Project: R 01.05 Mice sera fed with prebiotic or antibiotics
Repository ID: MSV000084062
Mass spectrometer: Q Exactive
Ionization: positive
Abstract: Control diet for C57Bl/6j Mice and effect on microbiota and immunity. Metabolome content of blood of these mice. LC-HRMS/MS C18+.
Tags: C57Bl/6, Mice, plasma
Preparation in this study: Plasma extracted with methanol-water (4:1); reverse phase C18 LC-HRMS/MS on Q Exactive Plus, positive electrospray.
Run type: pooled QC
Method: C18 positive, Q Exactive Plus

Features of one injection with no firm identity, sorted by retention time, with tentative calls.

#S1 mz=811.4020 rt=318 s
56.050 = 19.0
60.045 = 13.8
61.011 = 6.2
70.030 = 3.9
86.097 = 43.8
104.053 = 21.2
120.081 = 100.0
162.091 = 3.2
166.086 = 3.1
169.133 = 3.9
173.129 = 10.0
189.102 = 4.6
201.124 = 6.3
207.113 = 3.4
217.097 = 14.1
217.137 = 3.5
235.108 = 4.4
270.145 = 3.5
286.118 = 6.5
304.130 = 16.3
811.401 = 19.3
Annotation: Best ion formula, uncertain: C36H59N8O11S+. Confidence 0.65.
Peak formulas, by exact mass: 56.050: C3H6N+ | 60.045: C2H6NO+ | 61.011: C2H5S+ | 86.097: C5H12N+ | 104.053: C4H10NS+ | 120.081: C8H10N+ | 173.129: C8H17N2O2+ | 201.124: C9H17N2O3+ | 217.097: C12H13N2O2+ | 235.108: C12H15N2O3+ | 811.401: C36H59N8O11S+ (precursor)

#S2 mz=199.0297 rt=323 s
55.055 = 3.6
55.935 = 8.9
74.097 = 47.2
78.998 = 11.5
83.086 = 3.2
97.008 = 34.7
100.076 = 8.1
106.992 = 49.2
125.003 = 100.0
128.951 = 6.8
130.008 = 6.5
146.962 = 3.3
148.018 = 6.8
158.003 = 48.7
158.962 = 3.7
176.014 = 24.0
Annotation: Not annotated.

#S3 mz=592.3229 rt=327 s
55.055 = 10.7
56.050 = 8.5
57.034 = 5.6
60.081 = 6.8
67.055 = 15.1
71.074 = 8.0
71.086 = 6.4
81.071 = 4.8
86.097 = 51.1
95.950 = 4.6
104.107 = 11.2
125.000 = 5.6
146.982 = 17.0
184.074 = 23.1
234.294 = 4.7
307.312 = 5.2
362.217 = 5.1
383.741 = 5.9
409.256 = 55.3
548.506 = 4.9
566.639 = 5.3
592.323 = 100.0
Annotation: Tentatively the lipid PC 18:0;O2 (C26H52NO10P, [M+Na]+). Confidence 0.53.
Peak formulas, by exact mass: 55.055: C4H7+ | 56.050: C3H6N+ | 57.034: C3H5O+ | 60.081: C3H10N+ | 67.055: C5H7+ | 71.086: C5H11+ | 81.071: C6H9+ | 86.097: C5H12N+ | 104.107: C5H14NO+ | 146.982: C2H5NaO4P+ | 362.217: C15H33NNaO7+ | 409.256: C21H38NaO6+ | 592.323: C26H52NNaO10P+ (precursor)

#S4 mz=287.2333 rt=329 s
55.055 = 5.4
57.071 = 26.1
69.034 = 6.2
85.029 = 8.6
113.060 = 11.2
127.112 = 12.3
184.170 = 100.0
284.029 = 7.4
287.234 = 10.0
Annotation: Likely carboxymethyl-dimethyl-[3-(octanoylamino)propyl]azanium, CCCCCCCC(=O)NCCC[N+](C)(C)CC(=O)[O-] (C15H30N2O3, [M+H]+). Confidence 0.71.
Chance of each structure for C15H30N2O3 [M+H]+: carboxymethyl-dimethyl-[3-(octanoylamino)propyl]azanium, CCCCCCCC(=O)NCCC[N+](C)(C)CC(=O)[O-] 0.71 | not listed 0.29
Peak formulas, by exact mass: 55.055: C4H7+ | 57.071: C4H9+ from *CCCC | 69.034: C4H5O+ | 85.029: C4H5O2+ | 113.060: C6H9O2+ | 127.112: C8H15O+ from *C(=O)CCCCCCC | 184.170: C11H22NO+ from *CCCNC(=O)CCCCCCC | 287.234: C15H31N2O3+ (precursor)

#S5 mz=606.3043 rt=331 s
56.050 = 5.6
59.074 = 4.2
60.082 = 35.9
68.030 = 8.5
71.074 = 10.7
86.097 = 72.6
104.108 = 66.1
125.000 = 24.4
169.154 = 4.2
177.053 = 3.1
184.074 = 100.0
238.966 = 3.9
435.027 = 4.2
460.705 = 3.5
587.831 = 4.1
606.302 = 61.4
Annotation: By mass alone: 104.108 C5H14NO+, 86.097 C5H12N+, 60.082 C3H10N+, 56.050 C3H6N+. Commonly read as 104.108 (choline), though other structures fit. Formula candidates: C33H45NNaO8+ (79% of fragment height).

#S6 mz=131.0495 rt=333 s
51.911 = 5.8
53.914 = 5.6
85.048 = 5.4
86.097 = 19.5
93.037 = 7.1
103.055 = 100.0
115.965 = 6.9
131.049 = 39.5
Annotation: Neutral losses: CO to 103.055. By mass alone: 103.055 C8H7+.

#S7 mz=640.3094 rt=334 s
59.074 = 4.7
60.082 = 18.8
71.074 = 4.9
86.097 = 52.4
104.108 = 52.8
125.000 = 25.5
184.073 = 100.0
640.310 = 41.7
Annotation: By mass alone: 104.108 C5H14NO+, 86.097 C5H12N+, 60.082 C3H10N+. Commonly read as 104.108 (choline), though other structures fit. Formula candidates: C33H47NNaO10+ (93% of fragment height).

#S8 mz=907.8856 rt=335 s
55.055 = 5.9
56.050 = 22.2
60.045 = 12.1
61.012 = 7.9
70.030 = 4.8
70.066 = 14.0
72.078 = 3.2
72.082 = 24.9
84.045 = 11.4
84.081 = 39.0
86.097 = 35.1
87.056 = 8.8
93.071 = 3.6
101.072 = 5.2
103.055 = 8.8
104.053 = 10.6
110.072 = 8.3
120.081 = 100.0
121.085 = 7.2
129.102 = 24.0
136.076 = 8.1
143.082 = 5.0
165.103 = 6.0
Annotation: By mass alone: 143.082 C6H11N2O2+, 120.081 C8H10N+, 110.072 C5H8N3+, 103.055 C8H7+, 101.072 C4H9N2O+, 87.056 C3H7N2O+, 86.097 C5H12N+, 84.081 C5H10N+, 84.045 C4H6NO+, 72.082 C4H10N+, 70.066 C4H8N+, 60.045 C2H6NO+, 56.050 C3H6N+, 55.055 C4H7+. Commonly read as 120.081 (phenylalanine immonium), 86.097 (leucine or isoleucine immonium), 84.081 (lysine or pipecolate immonium), though other structures fit.

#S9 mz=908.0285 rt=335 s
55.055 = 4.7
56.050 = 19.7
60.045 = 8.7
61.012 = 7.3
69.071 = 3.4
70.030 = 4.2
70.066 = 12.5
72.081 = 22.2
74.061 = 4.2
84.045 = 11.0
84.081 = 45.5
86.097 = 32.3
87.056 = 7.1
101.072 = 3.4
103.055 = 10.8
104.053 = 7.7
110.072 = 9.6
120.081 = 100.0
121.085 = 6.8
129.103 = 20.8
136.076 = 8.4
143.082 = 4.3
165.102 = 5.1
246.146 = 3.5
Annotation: By mass alone: 120.081 C8H10N+, 110.072 C5H8N3+, 103.055 C8H7+, 87.056 C3H7N2O+, 86.097 C5H12N+, 84.081 C5H10N+, 84.045 C4H6NO+, 72.081 C4H10N+, 70.066 C4H8N+, 60.045 C2H6NO+, 56.050 C3H6N+. Commonly read as 120.081 (phenylalanine immonium), 86.097 (leucine or isoleucine immonium), 84.081 (lysine or pipecolate immonium), though other structures fit.

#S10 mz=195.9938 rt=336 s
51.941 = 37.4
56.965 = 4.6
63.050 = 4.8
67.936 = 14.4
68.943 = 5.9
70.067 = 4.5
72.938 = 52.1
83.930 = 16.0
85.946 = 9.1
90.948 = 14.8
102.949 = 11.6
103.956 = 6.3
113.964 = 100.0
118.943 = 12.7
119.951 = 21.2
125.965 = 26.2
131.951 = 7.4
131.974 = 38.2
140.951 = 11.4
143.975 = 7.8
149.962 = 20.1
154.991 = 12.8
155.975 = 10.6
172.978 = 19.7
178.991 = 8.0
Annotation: Likely inorganic or metal-containing ion. Confidence 0.80.

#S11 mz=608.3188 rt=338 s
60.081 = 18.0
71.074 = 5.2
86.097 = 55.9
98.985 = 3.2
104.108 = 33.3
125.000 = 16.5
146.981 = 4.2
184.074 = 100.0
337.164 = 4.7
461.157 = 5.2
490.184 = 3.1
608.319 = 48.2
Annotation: By mass alone: 104.108 C5H14NO+, 86.097 C5H12N+, 60.081 C3H10N+. Commonly read as 104.108 (choline), though other structures fit. Formula candidates: C33H47NNaO8+ (75% of fragment height).

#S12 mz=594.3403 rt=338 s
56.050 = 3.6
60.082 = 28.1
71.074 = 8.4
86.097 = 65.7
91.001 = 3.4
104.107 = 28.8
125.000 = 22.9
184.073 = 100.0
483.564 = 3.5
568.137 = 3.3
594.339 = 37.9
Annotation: Formula candidates: C28H53NO10P+ (84% of fragment height); C33H49NNaO7+ (84% of fragment height). If right, neutral C28H52NO10P, [M+H]+. If C28H53NO10P+: fragment formulas: 184.073 C5H15NO4P+, 125.000 C2H6O4P+, 104.107 C5H14NO+, 86.097 C5H12N+, 60.082 C3H10N+.

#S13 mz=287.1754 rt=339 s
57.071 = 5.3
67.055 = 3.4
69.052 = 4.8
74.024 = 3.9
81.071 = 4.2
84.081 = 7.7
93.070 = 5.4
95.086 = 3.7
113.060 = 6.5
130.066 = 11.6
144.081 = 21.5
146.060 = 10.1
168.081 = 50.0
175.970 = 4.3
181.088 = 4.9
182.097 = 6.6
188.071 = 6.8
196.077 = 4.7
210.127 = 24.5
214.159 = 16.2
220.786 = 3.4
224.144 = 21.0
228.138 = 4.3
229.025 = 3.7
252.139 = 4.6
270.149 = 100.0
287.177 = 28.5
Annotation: Composition C17H23N2O2+; not identified further.

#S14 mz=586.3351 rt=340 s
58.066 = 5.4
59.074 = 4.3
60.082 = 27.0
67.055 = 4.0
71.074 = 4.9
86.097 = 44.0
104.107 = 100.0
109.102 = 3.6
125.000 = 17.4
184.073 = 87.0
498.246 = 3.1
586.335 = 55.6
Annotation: Best ion formula, uncertain: C26H53NO11P+. This ion alone may not settle the call. Confidence 0.59.
Peak formulas, by exact mass: 58.066: C3H8N+ | 60.082: C3H10N+ | 67.055: C5H7+ | 86.097: C5H12N+ | 104.107: C5H14NO+ | 125.000: C2H6O4P+ | 184.073: C5H15NO4P+ | 586.335: C26H53NO11P+ (precursor)

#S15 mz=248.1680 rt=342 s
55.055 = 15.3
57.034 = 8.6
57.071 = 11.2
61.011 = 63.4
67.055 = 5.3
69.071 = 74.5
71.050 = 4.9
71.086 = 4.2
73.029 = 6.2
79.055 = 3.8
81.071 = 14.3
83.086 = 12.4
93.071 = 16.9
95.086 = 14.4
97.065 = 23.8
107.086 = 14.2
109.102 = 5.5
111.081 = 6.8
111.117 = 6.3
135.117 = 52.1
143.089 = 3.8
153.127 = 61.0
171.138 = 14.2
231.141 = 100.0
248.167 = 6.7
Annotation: Composition C12H26NO2S+; not identified further. Confidence 0.98.
Peak formulas, by exact mass: 55.055: C4H7+ | 57.034: C3H5O+ | 57.071: C4H9+ | 61.011: C2H5S+ | 67.055: C5H7+ | 69.071: C5H9+ | 71.050: C4H7O+ | 71.086: C5H11+ | 73.029: C3H5O2+ | 81.071: C6H9+ | 83.086: C6H11+ | 93.071: C7H9+ | 95.086: C7H11+ | 97.065: C6H9O+ | 107.086: C8H11+ | 109.102: C8H13+ | 111.081: C7H11O+ | 111.117: C8H15+ | 135.117: C10H15+ | 153.127: C10H17O+ (loss of C2H9NOS) | 248.167: C12H26NO2S+ (precursor)

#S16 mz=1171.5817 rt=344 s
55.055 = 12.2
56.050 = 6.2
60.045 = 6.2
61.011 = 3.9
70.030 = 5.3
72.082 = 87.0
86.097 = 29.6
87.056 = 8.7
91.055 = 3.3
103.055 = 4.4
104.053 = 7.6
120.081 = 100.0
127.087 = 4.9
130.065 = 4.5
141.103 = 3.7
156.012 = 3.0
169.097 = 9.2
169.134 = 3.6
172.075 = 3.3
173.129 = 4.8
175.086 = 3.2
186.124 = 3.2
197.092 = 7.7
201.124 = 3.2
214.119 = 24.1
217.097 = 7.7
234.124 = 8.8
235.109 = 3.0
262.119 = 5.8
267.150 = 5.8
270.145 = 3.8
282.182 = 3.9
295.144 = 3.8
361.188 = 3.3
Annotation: By mass alone: 120.081 C8H10N+, 87.056 C3H7N2O+, 86.097 C5H12N+, 72.082 C4H10N+, 70.030 C3H4NO+, 60.045 C2H6NO+, 56.050 C3H6N+, 55.055 C4H7+. Commonly read as 120.081 (phenylalanine immonium), 86.097 (leucine or isoleucine immonium), though other structures fit.
